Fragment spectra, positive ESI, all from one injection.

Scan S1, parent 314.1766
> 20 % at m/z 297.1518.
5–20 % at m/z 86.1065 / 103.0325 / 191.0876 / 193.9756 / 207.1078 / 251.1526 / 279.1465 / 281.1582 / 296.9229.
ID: The ion is C19H24NO3+. This scan alone may not settle the call. Some main peaks are unassigned, so the spectrum may be mixed. RT 128 s.

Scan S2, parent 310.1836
> 20 % at m/z 116.0695 [C5H10NO2+] / 160.0874 / 204.1211 [C9H18NO4+] / 205.1328 / 248.1508 [C11H22NO5+] / 282.1871 / 292.1695 / 310.1829 [C13H28NO7+ (precursor)].
5–20 % at m/z 115.0849 / 266.1810.
ID: Likely formula C13H27NO7 ([M+H]+, ion C13H28NO7+). This scan alone may not settle the call. RT 123 s.
Structure candidates for C13H27NO7 [M+H]+, most likely first: 13% O=CN(CCOCCOCCO)CCOCCOCCO (in silico); 4% CNC(=O)COCCOCCOCCOCCOCCO; 83% something else

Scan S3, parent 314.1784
> 20 % at m/z 133.0826 / 283.1778 / 297.1522 [C12H25O8+].
5–20 % at m/z 163.0950 [C7H15O4+] / 177.1139 / 221.1654 / 235.1206 / 251.1516 / 279.1327 / 298.1617.
ID: Likely formula C12H24O8 ([M+NH4]+, ion C12H28NO8+). RT 130 s.

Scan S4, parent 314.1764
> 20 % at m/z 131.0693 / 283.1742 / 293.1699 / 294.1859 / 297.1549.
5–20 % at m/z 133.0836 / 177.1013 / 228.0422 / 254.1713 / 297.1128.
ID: Tentative composition C19H24NO3+. This scan alone may not settle the call. Some main peaks are unassigned, so the spectrum may be mixed. RT 127 s.

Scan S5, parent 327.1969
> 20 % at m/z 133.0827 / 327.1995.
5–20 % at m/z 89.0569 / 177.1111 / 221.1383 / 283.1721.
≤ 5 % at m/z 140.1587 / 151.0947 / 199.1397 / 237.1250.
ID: The ion is C14H31O8+. This scan alone may not settle the call. RT 136 s.

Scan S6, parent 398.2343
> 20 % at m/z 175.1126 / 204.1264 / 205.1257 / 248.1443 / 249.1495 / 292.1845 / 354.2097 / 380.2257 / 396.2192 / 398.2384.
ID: Tentative composition C17H36NO9+. This scan alone may not settle the call. RT 141 s.

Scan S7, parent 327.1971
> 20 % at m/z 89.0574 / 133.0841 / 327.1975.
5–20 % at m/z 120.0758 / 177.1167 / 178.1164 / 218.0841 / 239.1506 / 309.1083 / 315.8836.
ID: The ion is C14H31O8+. This scan alone may not settle the call. RT 134 s.

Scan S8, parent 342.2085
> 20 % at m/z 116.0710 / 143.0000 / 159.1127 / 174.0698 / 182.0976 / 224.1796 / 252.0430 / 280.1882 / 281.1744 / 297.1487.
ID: Losses from the precursor: C2H7N to 297.1487. Low-mass fragments fit 116.0710 C5H10NO2+. RT 125 s.

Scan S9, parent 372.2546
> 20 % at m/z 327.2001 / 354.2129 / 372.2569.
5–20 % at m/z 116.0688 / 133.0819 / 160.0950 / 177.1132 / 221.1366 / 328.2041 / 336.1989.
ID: Low-mass fragments fit 116.0688 C5H10NO2+. RT 135 s.

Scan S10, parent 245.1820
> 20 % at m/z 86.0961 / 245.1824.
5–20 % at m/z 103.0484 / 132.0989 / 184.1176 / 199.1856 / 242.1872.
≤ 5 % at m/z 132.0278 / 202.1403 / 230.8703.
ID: Low-mass fragments fit 103.0484 C3H7N2O2+, 86.0961 C5H12N+. RT 124 s.

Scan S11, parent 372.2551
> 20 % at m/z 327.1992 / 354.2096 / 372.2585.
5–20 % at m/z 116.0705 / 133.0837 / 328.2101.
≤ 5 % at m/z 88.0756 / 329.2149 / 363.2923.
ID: Losses from the precursor: C2H7N to 327.1992. Low-mass fragments fit 116.0705 C5H10NO2+. RT 136 s.

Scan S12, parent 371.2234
> 20 % at m/z 133.0846 [C6H13O3+] / 177.1099 [C8H17O4+] / 371.2266 [C16H35O9+ (precursor)].
5–20 % at m/z 89.0577 [C4H9O2+] / 221.1352 / 327.2025 [C14H31O8+].
≤ 5 % at m/z 131.0719 [C6H11O3+] / 134.0862 / 197.1310 [C15H17+] / 283.1755 [C12H27O7+].
ID: Tentatively Octaethylene glycol, OCCOCCOCCOCCOCCOCCOCCOCCO or a related isomer (C16H34O9, [M+H]+). RT 146 s.
Structure candidates for C16H34O9 [M+H]+, most likely first: 34% Octaethylene glycol, OCCOCCOCCOCCOCCOCCOCCOCCO; 66% something else

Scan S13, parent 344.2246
> 20 % at m/z 327.1990 [C14H31O8+].
5–20 % at m/z 89.0588 [C4H9O2+] / 133.0841 [C6H13O3+] / 221.1356 / 328.2062 / 344.2237 [C14H34NO8+ (precursor)].
≤ 5 % at m/z 177.1079.
ID: Likely heptaethylene glycol, OCCOCCOCCOCCOCCOCCOCCO (C14H30O8, [M+NH4]+). This scan alone may not settle the call. RT 133 s.
Structure candidates for C14H30O8 [M+NH4]+, most likely first: 82% heptaethylene glycol, OCCOCCOCCOCCOCCOCCOCCO; 18% something else

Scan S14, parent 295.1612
> 20 % at m/z 136.0739 [C8H10NO+] / 137.0819 [C5H13O4+] / 295.1647 [C15H23N2O4+ (precursor)].
5–20 % at m/z 89.0548 / 121.0886 / 195.1218 / 215.1743 / 251.1412 [C13H19N2O3+] / 278.0147 / 278.1868.
ID: Tentatively H-Tyr-Ile-OH, CCC(C)C(NC(=O)C(N)Cc1ccc(O)cc1)C(=O)O or a related isomer (C15H22N2O4, [M+H]+). This scan alone may not settle the call. RT 132 s.
Structure candidates for C15H22N2O4 [M+H]+, most likely first: 11% H-Tyr-Leu-OH, CC(C)CC(NC(=O)C(N)Cc1ccc(O)cc1)C(=O)O; 4% H-Tyr-Ile-OH, CCC(C)C(NC(=O)C(N)Cc1ccc(O)cc1)C(=O)O; 85% something else

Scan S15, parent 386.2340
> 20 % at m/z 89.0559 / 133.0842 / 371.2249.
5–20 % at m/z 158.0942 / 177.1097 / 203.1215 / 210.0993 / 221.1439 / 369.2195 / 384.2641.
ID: Unknown. RT 144 s.

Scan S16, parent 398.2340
> 20 % at m/z 86.0955 [C5H12N+] / 116.0664 / 160.0935 / 204.1203 [C9H18NO4+] / 248.1482 [C11H22NO5+] / 292.1708 / 354.2132 [C15H32NO8+] / 380.2245 [C17H34NO8+] / 398.2382 [C17H36NO9+ (precursor)].
5–20 % at m/z 206.1227.
ID: Likely formula C17H35NO9 ([M+H]+, ion C17H36NO9+). This scan alone may not settle the call. RT 142 s.

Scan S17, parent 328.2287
> 20 % at m/z 283.1729 [C12H27O7+] / 328.2298 [C14H34NO7+ (precursor)].
5–20 % at m/z 133.0828 / 177.1096 / 284.1778.
ID: Tentative composition C14H34NO7+. This scan alone may not settle the call. RT 128 s.
Structure candidates for C14H30O7 [M+NH4]+, most likely first: 38% CCOCCOCCOCCOCCOCCOCCO; 62% something else

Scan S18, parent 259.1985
> 20 % at m/z 156.1383 [C9H18NO+] / 157.1421.
5–20 % at m/z 99.0912 [C5H11N2+] / 122.0928 / 170.0590 / 172.1007 / 183.0986 / 185.0982 / 240.9751 / 259.1977.
ID: Likely formula C13H26N2O3 ([M+H]+, ion C13H27N2O3+). This scan alone may not settle the call. RT 132 s.

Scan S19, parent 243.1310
> 20 % at m/z 84.0426 [C4H6NO+] / 132.0991 / 197.1268 [C10H17N2O2+] / 243.1327 [C11H19N2O4+ (precursor)].
5–20 % at m/z 86.0949 [C5H12N+] / 113.0705 [C5H9N2O+] / 114.0557 [C5H8NO2+] / 132.1653 / 133.1067 / 198.1281.
ID: Likely formula C11H18N2O4 ([M+H]+, ion C11H19N2O4+). RT 143 s.
Structure candidates for C11H18N2O4 [M+H]+, most likely first: 18% Pyroglutamylleucine, CC(C)CC(NC(=O)C1CCC(=O)N1)C(=O)O; 13% PyroglutamylIsoleucine, CCC(C)C(NC(=O)C1CCC(=O)N1)C(=O)O; 69% something else

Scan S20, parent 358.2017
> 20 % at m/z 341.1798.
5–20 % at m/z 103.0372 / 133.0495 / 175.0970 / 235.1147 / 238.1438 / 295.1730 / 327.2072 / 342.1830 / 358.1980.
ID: Tentative composition C21H28NO4+. This scan alone may not settle the call. RT 139 s.

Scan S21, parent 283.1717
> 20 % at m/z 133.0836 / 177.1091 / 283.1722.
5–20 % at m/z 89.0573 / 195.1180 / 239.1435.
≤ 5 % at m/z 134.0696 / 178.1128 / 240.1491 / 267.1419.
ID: Tentative composition C12H27O7+. This scan alone may not settle the call. RT 129 s.

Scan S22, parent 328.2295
> 20 % at m/z 283.1727 [C12H27O7+] / 328.2304 [C14H34NO7+ (precursor)].
5–20 % at m/z 103.0373 [C4H7O3+] / 284.1776 / 310.1831 / 311.1329.
≤ 5 % at m/z 171.1104.
ID: Likely formula C14H30O7 ([M+NH4]+, ion C14H34NO7+). This scan alone may not settle the call. RT 131 s.
Structure candidates for C14H30O7 [M+NH4]+, most likely first: 44% CCOCCOCCOCCOCCOCCOCCO; 56% something else

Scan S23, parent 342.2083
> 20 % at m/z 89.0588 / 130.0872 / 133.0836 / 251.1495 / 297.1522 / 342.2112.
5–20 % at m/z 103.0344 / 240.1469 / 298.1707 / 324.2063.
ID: Losses from the precursor: C2H7N to 297.1522. Low-mass fragments fit 89.0588 C4H9O2+. RT 131 s.

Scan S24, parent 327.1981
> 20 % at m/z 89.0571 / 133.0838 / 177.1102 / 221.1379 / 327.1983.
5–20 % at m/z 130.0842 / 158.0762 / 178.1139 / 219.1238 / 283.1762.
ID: Tentative composition C18H31O3S+. RT 135 s.

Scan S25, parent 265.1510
> 20 % at m/z 120.0791 [C8H10N+] / 265.1526 [C14H21N2O3+ (precursor)].
5–20 % at m/z 83.0576 / 121.0805 / 131.0518 / 154.9437 / 182.0739 / 195.0625 / 211.1006 / 236.9775.
ID: [M+H]+ of C14H20N2O3; probably Phenylalanylvaline, CC(C)C(NC(=O)C(N)Cc1ccccc1)C(=O)O or a near isomer. Class: Carboxylic acids and derivatives. This scan alone may not settle the call. RT 122 s.
Structure candidates for C14H20N2O3 [M+H]+, most likely first: 74% Phenylalanylvaline, CC(C)C(NC(=O)C(N)Cc1ccccc1)C(=O)O; 26% something else

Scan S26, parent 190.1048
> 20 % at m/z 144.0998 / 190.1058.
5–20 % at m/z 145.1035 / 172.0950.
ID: Tentative composition C8H16NO4+. This scan alone may not settle the call. RT 122 s.

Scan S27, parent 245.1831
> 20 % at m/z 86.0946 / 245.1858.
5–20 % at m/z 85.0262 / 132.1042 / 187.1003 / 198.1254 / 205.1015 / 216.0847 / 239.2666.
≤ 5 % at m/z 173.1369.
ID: The ion is C12H25N2O3+. This scan alone may not settle the call. RT 125 s.

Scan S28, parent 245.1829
> 20 % at m/z 86.0947 [C5H12N+] / 245.1832 [C12H25N2O3+ (precursor)].
5–20 % at m/z 132.0967 / 180.1080 / 212.1330 / 217.2079.
≤ 5 % at m/z 126.0589 / 138.0862 / 183.1098 / 199.2023.
ID: Tentatively Leucylleucine, CC(C)CC(N)C(=O)NC(CC(C)C)C(=O)O or a related isomer (C12H24N2O3, [M+H]+). Class: Carboxylic acids and derivatives. This scan alone may not settle the call. RT 136 s.
Structure candidates for C12H24N2O3 [M+H]+, most likely first: 35% Leucylleucine, CC(C)CC(N)C(=O)NC(CC(C)C)C(=O)O; 4% H-Leu-Ile-OH, CCC(C)C(NC(=O)C(N)CC(C)C)C(=O)O; 61% something else

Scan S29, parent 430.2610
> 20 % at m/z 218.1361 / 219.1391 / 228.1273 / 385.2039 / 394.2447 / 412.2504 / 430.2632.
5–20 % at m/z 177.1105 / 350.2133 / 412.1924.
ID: Losses from the precursor: H2O to 412.2504, C2H7N to 385.2039. RT 145 s.

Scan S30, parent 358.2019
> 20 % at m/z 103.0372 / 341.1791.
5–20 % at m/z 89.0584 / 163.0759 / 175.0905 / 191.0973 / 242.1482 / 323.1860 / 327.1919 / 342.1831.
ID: Tentative composition C21H28NO4+. This scan alone may not settle the call. RT 138 s.

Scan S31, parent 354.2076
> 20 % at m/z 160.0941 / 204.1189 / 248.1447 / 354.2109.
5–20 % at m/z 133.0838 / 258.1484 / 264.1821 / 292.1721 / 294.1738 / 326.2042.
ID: Tentative composition C15H32NO8+. This scan alone may not settle the call. RT 134 s.

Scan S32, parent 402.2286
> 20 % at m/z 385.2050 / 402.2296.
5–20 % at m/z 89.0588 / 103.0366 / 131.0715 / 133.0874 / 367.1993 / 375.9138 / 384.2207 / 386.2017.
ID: Losses from the precursor: NH3 to 385.2050. Low-mass fragments fit 89.0588 C4H9O2+. RT 145 s.

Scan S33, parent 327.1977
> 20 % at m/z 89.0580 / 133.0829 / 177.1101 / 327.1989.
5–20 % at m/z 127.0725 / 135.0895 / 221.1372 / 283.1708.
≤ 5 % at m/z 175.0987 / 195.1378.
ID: Tentative composition C18H31O3S+. RT 138 s.

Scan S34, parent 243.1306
> 20 % at m/z 132.1000 [C6H14NO2+] / 197.1271 [C10H17N2O2+] / 243.1326 [C11H19N2O4+ (precursor)].
5–20 % at m/z 84.0424 [C4H6NO+] / 86.0947 [C5H12N+] / 198.1301 / 225.1253 [C11H17N2O3+].
≤ 5 % at m/z 119.0827 [C4H11N2O2+].
ID: Likely formula C11H18N2O4 ([M+H]+, ion C11H19N2O4+). RT 145 s.
Structure candidates for C11H18N2O4 [M+H]+, most likely first: 43% Pyroglutamylleucine, CC(C)CC(NC(=O)C1CCC(=O)N1)C(=O)O; 9% PyroglutamylIsoleucine, CCC(C)C(NC(=O)C1CCC(=O)N1)C(=O)O; 48% something else

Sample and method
Sample origin: Homo sapiens
MS platform: maXis
Preparation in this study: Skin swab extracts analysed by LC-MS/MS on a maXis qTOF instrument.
Material: skin swab extract
Dataset: skin swabs
Repository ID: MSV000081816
